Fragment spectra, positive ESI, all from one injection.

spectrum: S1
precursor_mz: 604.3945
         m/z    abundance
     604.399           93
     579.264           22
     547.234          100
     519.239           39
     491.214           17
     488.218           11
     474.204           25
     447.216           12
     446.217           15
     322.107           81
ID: No confident formula. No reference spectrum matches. Retention 1380 s.

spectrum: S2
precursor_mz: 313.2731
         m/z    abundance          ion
     313.275          100 C19H37O3+ (precursor)
     257.250           28
     109.102           25
      97.101           22     C7H13+
      95.084           33     C7H11+
      71.086           47     C5H11+
      69.070           26      C5H9+
      57.070           83      C4H9+
      57.033           75     C3H5O+
      55.054           27      C4H7+
ID: Probably MG 16:0, C19H38O4, as [M+H-H2O]+. Retention 1447 s.

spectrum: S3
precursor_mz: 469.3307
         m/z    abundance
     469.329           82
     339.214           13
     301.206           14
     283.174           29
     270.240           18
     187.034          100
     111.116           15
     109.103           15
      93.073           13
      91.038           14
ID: Tentative composition C30H45O4+. This scan alone may not settle the call. Much of the strong signal is not assigned to this ion. Retention 1530 s.

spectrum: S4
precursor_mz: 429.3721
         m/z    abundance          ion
     429.373           21 C29H49O2+ (precursor)
     177.091           12  C11H13O2+
     167.069           20
     165.090          100  C10H13O2+
     151.077           32
     137.095           14    C9H13O+
     137.061           30
     109.102           12
      95.084           22
      69.069           24      C5H9+
ID: The ion is C29H49O2+. This scan alone may not settle the call. Retention 1281 s.

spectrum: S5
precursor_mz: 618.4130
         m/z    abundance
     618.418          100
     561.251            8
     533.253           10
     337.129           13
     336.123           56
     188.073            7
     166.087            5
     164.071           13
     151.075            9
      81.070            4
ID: Low-mass fragments fit 81.070 C6H9+. No confident formula. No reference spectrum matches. Retention 1517 s.

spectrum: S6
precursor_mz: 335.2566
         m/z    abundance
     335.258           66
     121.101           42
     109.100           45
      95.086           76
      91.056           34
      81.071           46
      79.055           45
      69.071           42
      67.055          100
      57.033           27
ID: The ion is C21H35O3+. This scan alone may not settle the call. Retention 1404 s.

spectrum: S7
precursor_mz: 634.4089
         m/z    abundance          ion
     634.413           47 C39H56NO6+ (precursor)
     616.405           50
     337.127           21
     336.123          100 C20H18NO4+
     318.114           17
     248.990            9
     200.113           11
     200.070           20 C12H10NO2+
     176.078            9
      83.086           15     C6H11+
ID: Tentative composition C39H56NO6+. This scan alone may not settle the call. Retention 1493 s.

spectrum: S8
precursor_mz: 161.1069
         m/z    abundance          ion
     161.109           38 C10H13N2+ (precursor)
     146.084          100  C9H10N2+•
     145.092           12
     145.076           17 C9H9N2+ (loss of CH4)
     118.066           21
     106.062           14
      91.054           15 C7H7+ (loss of C3H6N2)
      89.027           17
      75.022           11
      45.035           13
ID: C10H13N2+; most likely C10H12N2 as [M+H]+. No structure assigned. Retention 1566 s.

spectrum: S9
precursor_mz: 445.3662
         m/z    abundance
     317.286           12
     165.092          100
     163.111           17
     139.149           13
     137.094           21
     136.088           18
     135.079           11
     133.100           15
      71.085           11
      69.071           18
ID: Tentative composition C29H49O3+. Retention 1216 s.

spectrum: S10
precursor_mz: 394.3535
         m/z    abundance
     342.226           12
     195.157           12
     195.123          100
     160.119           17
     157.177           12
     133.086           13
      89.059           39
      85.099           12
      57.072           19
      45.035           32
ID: No confident formula. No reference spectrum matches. Retention 1402 s.

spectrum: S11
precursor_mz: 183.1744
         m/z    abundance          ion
     137.983            7
      95.086           15 C7H11+ (loss of C5H12O)
      93.978            7
      83.087           16
      72.937           10
      71.085           13     C5H11+
      71.051            7
      67.055           14      C5H7+
      57.070          100      C4H9+
      55.055            8      C4H7+
ID: C12H23O+; most likely C12H22O as [M+H]+. No structure assigned. This scan alone may not settle the call. Retention 1226 s.
Possible structures (probability): Dodecanoic acid, CCCCCCCCCCCC(=O)O as [M+H-H2O]+, p=0.18; Ethyl decanoate, CCCCCCCCCC(=O)OCC as [M+H-H2O]+, p=0.04; 5-tert-butyl-2-methyl-5-propyl-2H-furan, CCCC1(C(C)(C)C)C=CC(C)O1 as [M+H]+, p=0.04; none of these, p=0.74

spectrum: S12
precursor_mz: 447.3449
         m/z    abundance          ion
     447.348           89 C28H47O4+ (precursor)
     429.336           54 C28H45O3+ (loss of H2O)
     219.102           22  C13H15O3+
     167.069          100
     165.091           22  C10H13O2+
     151.075           22   C9H11O2+
     125.132           18     C9H17+
      83.086           32     C6H11+
      69.071           37      C5H9+
      57.070           30      C4H9+
ID: The ion is C28H47O4+. Retention 1559 s.

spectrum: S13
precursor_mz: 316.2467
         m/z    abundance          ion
     147.114            6
     134.083           19
     123.117            7     C9H15+
     117.078           10
     116.070          100  C5H10NO2+
     106.086           21  C4H12NO2+
      88.074            7
      79.055            7      C6H7+
      71.083            6
      70.065           11     C4H8N+
ID: The ion is C17H34NO4+. This scan alone may not settle the call. Retention 1134 s.

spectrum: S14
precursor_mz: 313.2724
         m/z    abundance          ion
     313.274           43 C19H37O3+ (precursor)
     109.101           14     C8H13+
      95.085           14     C7H11+
      85.100           20
      83.086           19     C6H11+
      81.069           26      C6H9+
      72.090           12
      71.085           59     C5H11+
      57.070          100      C4H9+
      57.034           67     C3H5O+
ID: Probably MG 16:0, C19H38O4, as [M+H-H2O]+. Retention 1577 s.

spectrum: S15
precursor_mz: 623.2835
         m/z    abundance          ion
     623.284          100 C36H39N4O6+ (precursor)
     605.274           11 C36H37N4O5+ (loss of H2O)
     574.252           10
     573.249           40 C35H33N4O4+ (loss of CH6O2)
     564.277            9
     546.258           23
     545.255           59 C34H33N4O3+ (loss of C2H6O3)
     486.209           11
     475.216           10  C35H27N2+
     460.226            8 C32H30NO2+
ID: Tentative composition C36H39N4O6+. Retention 1590 s.

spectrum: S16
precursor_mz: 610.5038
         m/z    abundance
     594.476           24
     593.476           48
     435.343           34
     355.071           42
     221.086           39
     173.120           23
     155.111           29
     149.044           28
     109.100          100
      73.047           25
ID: Low-mass fragments fit 149.044 C5H9O5+. No confident formula. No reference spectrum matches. Retention 1576 s.

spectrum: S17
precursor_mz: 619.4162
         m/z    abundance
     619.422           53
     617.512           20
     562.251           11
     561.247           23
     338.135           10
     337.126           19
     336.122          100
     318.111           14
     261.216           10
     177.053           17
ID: No confident formula. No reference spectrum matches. Retention 1563 s.

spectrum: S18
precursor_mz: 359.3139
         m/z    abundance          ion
     341.304           34 C21H41O3+ (loss of H2O)
     285.282           30
     267.270           37
     109.102           36     C8H13+
      95.085           79     C7H11+
      85.101           37     C6H13+
      83.086           30     C6H11+
      81.069           30      C6H9+
      71.086           69     C5H11+
      57.070          100      C4H9+
ID: A weak lead: MG 18:0, C21H42O4, [M+H]+. Retention 1578 s.

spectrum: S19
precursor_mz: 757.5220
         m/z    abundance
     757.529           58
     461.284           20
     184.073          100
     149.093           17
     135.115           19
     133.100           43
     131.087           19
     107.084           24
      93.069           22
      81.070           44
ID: Low-mass fragments fit 81.070 C6H9+. No confident formula. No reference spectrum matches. Retention 1458 s.

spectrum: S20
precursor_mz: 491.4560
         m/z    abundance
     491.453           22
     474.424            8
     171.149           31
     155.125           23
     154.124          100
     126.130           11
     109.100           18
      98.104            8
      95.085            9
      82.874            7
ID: Low-mass fragments fit 171.149 C9H19N2O+. No confident formula. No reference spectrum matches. Retention 1624 s.

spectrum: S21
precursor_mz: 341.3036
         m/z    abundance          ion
     341.307           62 C21H41O3+ (precursor)
     285.277            9
     109.101           15     C8H13+
      97.102           14     C7H13+
      95.086           16     C7H11+
      85.101           24     C6H13+
      81.070           19      C6H9+
      71.085           60     C5H11+
      57.070          100      C4H9+
      57.034           38     C3H5O+
ID: Probably MG 18:0, C21H42O4, as [M+H-H2O]+. Retention 1578 s.

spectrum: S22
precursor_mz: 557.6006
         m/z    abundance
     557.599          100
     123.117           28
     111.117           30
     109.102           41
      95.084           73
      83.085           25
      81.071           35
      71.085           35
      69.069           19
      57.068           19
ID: Low-mass fragments fit 123.117 C9H15+, 111.117 C8H15+, 71.085 C5H11+. No confident formula. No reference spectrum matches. Retention 1489 s.

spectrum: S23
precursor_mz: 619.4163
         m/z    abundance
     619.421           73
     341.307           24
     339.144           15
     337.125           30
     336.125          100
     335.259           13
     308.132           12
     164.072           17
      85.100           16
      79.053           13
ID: No confident formula. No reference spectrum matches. Retention 1511 s.

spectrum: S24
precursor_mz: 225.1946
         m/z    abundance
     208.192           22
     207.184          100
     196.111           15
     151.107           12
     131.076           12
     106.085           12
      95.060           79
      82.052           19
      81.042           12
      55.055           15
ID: The ion is C13H25N2O+. This scan alone may not settle the call. Retention 1620 s.

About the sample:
Sample origin: Nepenthes x ventrata
Instrument: Bruker Daltonics maXis series
Method: concentrated injection, positive mode
Material: pitcher tissue
Extract: polar (methanol buffer)
Treatment: untreated (no prey)
Time: 72 h
Data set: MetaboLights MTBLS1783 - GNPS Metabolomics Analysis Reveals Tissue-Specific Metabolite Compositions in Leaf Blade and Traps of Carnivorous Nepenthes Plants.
